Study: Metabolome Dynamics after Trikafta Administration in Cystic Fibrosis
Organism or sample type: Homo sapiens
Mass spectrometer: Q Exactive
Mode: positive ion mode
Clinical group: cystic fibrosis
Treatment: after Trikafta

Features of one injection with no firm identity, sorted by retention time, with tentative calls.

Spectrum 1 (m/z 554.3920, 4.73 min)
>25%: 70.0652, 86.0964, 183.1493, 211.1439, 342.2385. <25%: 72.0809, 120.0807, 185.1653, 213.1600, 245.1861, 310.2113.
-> Ion C28H52N5O6+, likely [M+H]+ of C28H51N5O6; structure open. Estimated probability 0.75.
Annotated peaks: 70.0652: C4H8N+ | 72.0809: C4H10N+ | 86.0964: C5H12N+ | 120.0807: C8H10N+ | 183.1493: C10H19N2O+ | 211.1439: C11H19N2O2+ | 342.2385: C17H32N3O4+

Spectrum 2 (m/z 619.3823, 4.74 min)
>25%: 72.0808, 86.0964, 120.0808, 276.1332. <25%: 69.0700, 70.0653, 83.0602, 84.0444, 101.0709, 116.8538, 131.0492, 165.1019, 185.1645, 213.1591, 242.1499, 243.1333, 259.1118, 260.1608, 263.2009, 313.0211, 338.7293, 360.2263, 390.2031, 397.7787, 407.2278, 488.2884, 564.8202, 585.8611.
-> Ion C31H51N6O7+, likely [M+H]+ of C31H50N6O7; structure open. Estimated probability 0.79.
Annotated peaks: 70.0653: C4H8N+ | 72.0808: C4H10N+ | 83.0602: C4H7N2+ | 84.0444: C4H6NO+ | 86.0964: C5H12N+ | 101.0709: C4H9N2O+ | 120.0808: C8H10N+ | 165.1019: C9H13N2O+ | 185.1645: C10H21N2O+ | 213.1591: C11H21N2O2+ | 242.1499: C11H20N3O3+ | 243.1333: C11H19N2O4+ | 260.1608: C11H22N3O4+ | 276.1332: C12H16N6O2+• | 390.2031: C20H28N3O5+ | 407.2278: C20H31N4O5+

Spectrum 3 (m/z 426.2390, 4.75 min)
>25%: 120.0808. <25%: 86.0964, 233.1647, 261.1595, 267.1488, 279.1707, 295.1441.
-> Tentatively Leu-Phe-Phe, CC(C)CC(N)C(=O)NC(Cc1ccccc1)C(=O)NC(Cc1ccccc1)C(=O)O or a related isomer (C24H31N3O4, [M+H]+). Likely class: Polypeptides. Estimated probability 0.53.
Annotated peaks: 86.0964: C5H12N+ | 120.0808: C8H10N+ | 233.1647: C14H21N2O+ (C10H11NO3 lost) | 261.1595: C15H21N2O2+ (C9H11NO2 lost) | 267.1488: C17H19N2O+ (C7H13NO3 lost) | 279.1707: C15H23N2O3+ (C9H9NO lost) | 295.1441: C18H19N2O2+ (C6H13NO2 lost)
Chance of each structure for C24H31N3O4 [M+H]+: Phe-Leu-Phe, CC(C)CC(NC(=O)C(N)Cc1ccccc1)C(=O)NC(Cc1ccccc1)C(=O)O, p=0.25 | Leu-Phe-Phe, CC(C)CC(N)C(=O)NC(Cc1ccccc1)C(=O)NC(Cc1ccccc1)C(=O)O, p=0.14 | Phe-Phe-Leu, CC(C)CC(NC(=O)C(Cc1ccccc1)NC(=O)C(N)Cc1ccccc1)C(=O)O, p=0.04 | Phe-Ile-Phe, CCC(C)C(NC(=O)C(N)Cc1ccccc1)C(=O)NC(Cc1ccccc1)C(=O)O, p=0.03 | other, p=0.54

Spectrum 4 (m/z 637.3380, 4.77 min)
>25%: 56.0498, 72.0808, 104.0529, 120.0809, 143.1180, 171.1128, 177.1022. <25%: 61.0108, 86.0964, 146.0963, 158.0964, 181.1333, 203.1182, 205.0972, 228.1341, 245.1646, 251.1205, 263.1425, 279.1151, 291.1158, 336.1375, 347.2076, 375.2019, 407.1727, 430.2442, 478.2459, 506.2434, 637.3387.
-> Best ion formula, uncertain: C30H49N6O7S+. Estimated probability 0.70.
Annotated peaks: 56.0498: C3H6N+ | 61.0108: C2H5S+ | 72.0808: C4H10N+ | 86.0964: C5H12N+ | 104.0529: C4H10NS+ | 120.0809: C8H10N+ | 143.1180: C7H15N2O+ | 146.0963: C10H12N+ | 158.0964: C11H12N+ | 171.1128: C8H15N2O2+ | 177.1022: C10H13N2O+ | 181.1333: C10H17N2O+ | 203.1182: C12H15N2O+ | 205.0972: C11H13N2O2+ | 228.1341: C10H18N3O3+ | 245.1646: C15H21N2O+ | 251.1205: C13H19N2OS+ | 291.1158: C15H19N2O2S+ | 407.1727: C16H29N3O7S+• | 430.2442: C22H32N5O4+ | 506.2434: C24H36N5O5S+ (C6H13NO2 lost) | 637.3387: precursor
Chance of each structure for C30H48N6O7S [M+H]+: CSCCC(NC(=O)C(CC(C)C)NC(=O)CNC(=O)C(NC(=O)C(Cc1ccccc1)NC(=O)C(C)N)C(C)C)C(=O)O, p=0.12 | CSCCC(NC(=O)C(CC(C)C)NC(=O)CNC(=O)C(CC(C)C)NC(=O)CN)C(=O)NC(Cc1ccccc1)C(=O)O (in silico), p=0.05 | other, p=0.83

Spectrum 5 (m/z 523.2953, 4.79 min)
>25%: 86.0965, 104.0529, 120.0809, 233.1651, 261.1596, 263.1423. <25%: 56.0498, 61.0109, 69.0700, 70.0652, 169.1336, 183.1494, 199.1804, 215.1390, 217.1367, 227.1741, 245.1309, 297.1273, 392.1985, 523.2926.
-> Low-mass fragments fit 120.0809 C8H10N+, 86.0965 C5H12N+, 70.0652 C4H8N+, 56.0498 C3H6N+. Possible markers: 120.0809 (phenylalanine immonium), 86.0965 (leucine or isoleucine immonium). Ranked ion formulas (unconfirmed): C26H43N4O5S+, score 0.43.

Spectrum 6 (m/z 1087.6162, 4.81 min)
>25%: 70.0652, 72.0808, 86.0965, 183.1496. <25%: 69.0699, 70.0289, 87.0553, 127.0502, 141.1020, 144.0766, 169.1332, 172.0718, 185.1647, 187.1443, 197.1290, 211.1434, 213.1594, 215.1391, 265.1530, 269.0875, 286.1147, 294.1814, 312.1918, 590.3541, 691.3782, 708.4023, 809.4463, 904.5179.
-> Low-mass fragments fit 172.0718 C6H10N3O3+, 169.1332 C9H17N2O+, 144.0766 C5H10N3O2+, 141.1020 C7H13N2O+, 127.0502 C5H7N2O2+, 87.0553 C3H7N2O+, 86.0965 C5H12N+, 72.0808 C4H10N+, 70.0652 C4H8N+, 70.0289 C3H4NO+, 69.0699 C5H9+. Possible markers: 86.0965 (leucine or isoleucine immonium), 70.0652 (proline immonium).

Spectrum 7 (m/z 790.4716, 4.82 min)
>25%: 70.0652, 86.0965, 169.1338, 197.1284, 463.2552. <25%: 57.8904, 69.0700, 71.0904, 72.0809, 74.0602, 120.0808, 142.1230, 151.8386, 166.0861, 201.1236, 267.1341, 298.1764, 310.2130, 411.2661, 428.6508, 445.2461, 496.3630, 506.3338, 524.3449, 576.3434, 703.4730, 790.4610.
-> Low-mass fragments fit 169.1338 C9H17N2O+, 120.0808 C8H10N+, 86.0965 C5H12N+, 74.0602 C3H8NO+, 72.0809 C4H10N+, 70.0652 C4H8N+. Possible markers: 86.0965 (leucine or isoleucine immonium), 70.0652 (proline immonium).

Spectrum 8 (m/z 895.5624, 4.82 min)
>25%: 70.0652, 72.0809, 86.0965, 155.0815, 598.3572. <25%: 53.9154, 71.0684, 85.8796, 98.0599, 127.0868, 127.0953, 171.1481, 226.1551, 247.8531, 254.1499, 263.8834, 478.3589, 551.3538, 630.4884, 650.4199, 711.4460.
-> Low-mass fragments fit 155.0815 C7H11N2O2+, 127.0868 C6H11N2O+, 98.0599 C5H8NO+, 86.0965 C5H12N+, 72.0809 C4H10N+, 70.0652 C4H8N+. Possible markers: 86.0965 (leucine or isoleucine immonium), 70.0652 (proline immonium).

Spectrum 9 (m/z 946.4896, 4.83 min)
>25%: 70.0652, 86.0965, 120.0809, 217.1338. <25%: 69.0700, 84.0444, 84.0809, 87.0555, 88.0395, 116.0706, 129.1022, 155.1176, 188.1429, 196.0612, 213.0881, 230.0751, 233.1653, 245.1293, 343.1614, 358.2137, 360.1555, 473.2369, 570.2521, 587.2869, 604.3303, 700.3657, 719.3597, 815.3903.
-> Low-mass fragments fit 129.1022 C6H13N2O+, 120.0809 C8H10N+, 88.0395 C3H6NO2+, 86.0965 C5H12N+, 84.0809 C5H10N+, 70.0652 C4H8N+, 69.0700 C5H9+. Possible markers: 120.0809 (phenylalanine immonium), 86.0965 (leucine or isoleucine immonium), 70.0652 (proline immonium).

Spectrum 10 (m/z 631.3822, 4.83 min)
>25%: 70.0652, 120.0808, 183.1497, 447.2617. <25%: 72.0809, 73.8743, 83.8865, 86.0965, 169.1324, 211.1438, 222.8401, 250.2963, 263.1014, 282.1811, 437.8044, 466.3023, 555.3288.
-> Best ion formula, uncertain: C32H51N6O7+. Estimated probability 0.80.
Annotated peaks: 70.0652: C4H8N+ | 72.0809: C4H10N+ | 86.0965: C5H12N+ | 120.0808: C8H10N+ | 183.1497: C10H19N2O+ | 211.1438: C11H19N2O2+ | 282.1811: C14H24N3O3+ | 466.3023: C23H40N5O5+ (C9H11NO2 lost) | 555.3288: C29H43N6O5+ (C3H8O2 lost)

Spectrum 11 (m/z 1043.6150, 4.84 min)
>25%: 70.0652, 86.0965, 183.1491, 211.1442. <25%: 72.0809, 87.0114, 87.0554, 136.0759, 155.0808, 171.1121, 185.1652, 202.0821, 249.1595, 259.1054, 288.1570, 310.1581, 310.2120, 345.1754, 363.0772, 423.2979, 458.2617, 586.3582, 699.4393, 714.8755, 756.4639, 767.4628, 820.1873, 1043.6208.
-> Low-mass fragments fit 136.0759 C8H10NO+, 86.0965 C5H12N+, 70.0652 C4H8N+. Possible markers: 136.0759 (tyrosine immonium), 86.0965 (leucine or isoleucine immonium), 70.0652 (proline immonium).

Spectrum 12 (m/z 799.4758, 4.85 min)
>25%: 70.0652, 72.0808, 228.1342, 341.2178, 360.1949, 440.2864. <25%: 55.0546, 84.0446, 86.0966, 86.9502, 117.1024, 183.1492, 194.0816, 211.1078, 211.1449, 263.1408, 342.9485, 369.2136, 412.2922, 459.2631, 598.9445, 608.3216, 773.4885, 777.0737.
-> Low-mass fragments fit 117.1024 C5H13N2O+, 86.0966 C5H12N+, 84.0446 C4H6NO+, 72.0808 C4H10N+, 70.0652 C4H8N+, 55.0546 C4H7+. Possible markers: 86.0966 (leucine or isoleucine immonium), 70.0652 (proline immonium).

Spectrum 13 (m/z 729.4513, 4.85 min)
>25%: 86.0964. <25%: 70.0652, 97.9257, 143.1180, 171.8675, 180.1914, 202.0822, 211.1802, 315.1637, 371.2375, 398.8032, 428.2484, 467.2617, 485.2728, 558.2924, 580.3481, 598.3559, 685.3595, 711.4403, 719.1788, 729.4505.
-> Low-mass fragments fit 143.1180 C7H15N2O+, 86.0964 C5H12N+, 70.0652 C4H8N+. Possible markers: 86.0964 (leucine or isoleucine immonium). Ranked ion formulas (unconfirmed): C33H61N8O10+, score 0.22.

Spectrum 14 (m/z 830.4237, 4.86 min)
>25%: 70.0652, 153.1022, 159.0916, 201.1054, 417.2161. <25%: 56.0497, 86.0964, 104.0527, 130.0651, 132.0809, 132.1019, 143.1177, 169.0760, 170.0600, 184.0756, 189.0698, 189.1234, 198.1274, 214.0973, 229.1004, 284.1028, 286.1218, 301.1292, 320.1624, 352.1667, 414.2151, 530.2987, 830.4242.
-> Low-mass fragments fit 159.0916 C10H11N2+, 153.1022 C8H13N2O+, 132.0809 C9H10N+, 130.0651 C9H8N+, 86.0964 C5H12N+, 70.0652 C4H8N+, 56.0497 C3H6N+. Possible markers: 159.0916 (tryptophan immonium), 70.0652 (proline immonium).

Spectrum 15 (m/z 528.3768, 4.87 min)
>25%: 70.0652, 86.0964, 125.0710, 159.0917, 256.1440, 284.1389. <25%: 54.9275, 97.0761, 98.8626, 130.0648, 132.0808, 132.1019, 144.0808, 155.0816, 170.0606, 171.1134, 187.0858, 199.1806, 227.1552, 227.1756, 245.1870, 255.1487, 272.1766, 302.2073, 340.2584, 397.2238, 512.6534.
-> Ion C26H50N5O6+, likely [M+H]+ of C26H49N5O6; structure open. This scan alone may not settle the call. Estimated probability 0.78.
Annotated peaks: 70.0652: C4H8N+ | 86.0964: C5H12N+ | 97.0761: C5H9N2+ | 125.0710: C6H9N2O+ | 130.0648: C9H8N+ | 132.0808: C9H10N+ | 159.0917: C10H11N2+ | 170.0606: C11H8NO+ | 199.1806: C11H23N2O+ | 227.1756: C12H23N2O2+ | 245.1870: C12H25N2O3+ | 256.1440: C15H18N3O+ | 284.1389: C16H18N3O2+ | 302.2073: C14H28N3O4+
